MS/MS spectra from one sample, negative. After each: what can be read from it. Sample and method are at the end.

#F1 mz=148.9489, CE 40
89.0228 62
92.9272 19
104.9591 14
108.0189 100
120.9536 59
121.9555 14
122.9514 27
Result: Likely inorganic or metal-containing ion. The spectrum may be mixed. Retention time: 89 s.

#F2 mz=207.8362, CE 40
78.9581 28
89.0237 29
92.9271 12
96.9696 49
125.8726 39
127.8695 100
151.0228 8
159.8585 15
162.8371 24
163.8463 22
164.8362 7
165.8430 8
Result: Likely inorganic or metal-containing ion. Retention time: 89 s.

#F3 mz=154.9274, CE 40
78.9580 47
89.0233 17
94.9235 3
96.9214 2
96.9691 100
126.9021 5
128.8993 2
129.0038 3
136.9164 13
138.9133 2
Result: Likely inorganic or metal-containing ion. Retention time: 89 s.

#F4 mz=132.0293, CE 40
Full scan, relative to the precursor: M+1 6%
71.0126 26 C3H3O2- (CH3NO2 lost)
88.0392 68 C3H6NO2- (CO2 lost)
92.1222 14
96.9684 100
115.0028 67 C4H3O4- (NH3 lost)
115.9200 24
132.0292 53 precursor
Result: [M-H]- of C4H7NO4; best candidate, uncertain: Aspartic acid, NC(CC(=O)O)C(=O)O. Retention time: 89 s.
Structure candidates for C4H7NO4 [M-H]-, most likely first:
Aspartic acid, NC(CC(=O)O)C(=O)O 0.66
not listed 0.34

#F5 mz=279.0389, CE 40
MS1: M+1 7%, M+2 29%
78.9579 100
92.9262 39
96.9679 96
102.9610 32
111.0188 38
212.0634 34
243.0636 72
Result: Likely inorganic or metal-containing ion. Retention time: 89 s.

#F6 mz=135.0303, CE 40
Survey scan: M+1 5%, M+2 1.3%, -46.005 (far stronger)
65.0131 3 C3HN2- (C2H2N2O lost)
78.9576 9
92.0243 81 C4H2N3- (HNCO lost)
93.0278 4
96.9269 2
99.9246 3
135.0300 100 precursor
Result: The ion is C5H3N4O-. This scan alone may not settle the call. Retention time: 90 s.

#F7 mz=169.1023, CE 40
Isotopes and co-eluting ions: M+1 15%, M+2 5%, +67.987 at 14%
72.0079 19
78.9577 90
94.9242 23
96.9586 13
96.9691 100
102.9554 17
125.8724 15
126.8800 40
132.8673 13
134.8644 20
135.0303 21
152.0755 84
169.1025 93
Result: Losses from the precursor: NH3 to 152.0755. No confident formula. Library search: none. Retention time: 90 s.

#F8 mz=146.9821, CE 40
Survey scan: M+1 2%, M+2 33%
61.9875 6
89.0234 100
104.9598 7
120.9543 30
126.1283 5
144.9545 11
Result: No confident formula. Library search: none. Retention time: 90 s.

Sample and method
Sample origin: Homo sapiens
Mass spectrometer: Thermo Orbitrap Exploris 120
Study design: Whole blood metabolomics of patients with maple syrup urine disease (BCKDHA mutation), patients after liver transplantation, and healthy controls. The design compares disease and post-transplant groups with healthy controls in positive and negative ion modes.
Material: whole blood
Method: negative ion mode, C18
Sample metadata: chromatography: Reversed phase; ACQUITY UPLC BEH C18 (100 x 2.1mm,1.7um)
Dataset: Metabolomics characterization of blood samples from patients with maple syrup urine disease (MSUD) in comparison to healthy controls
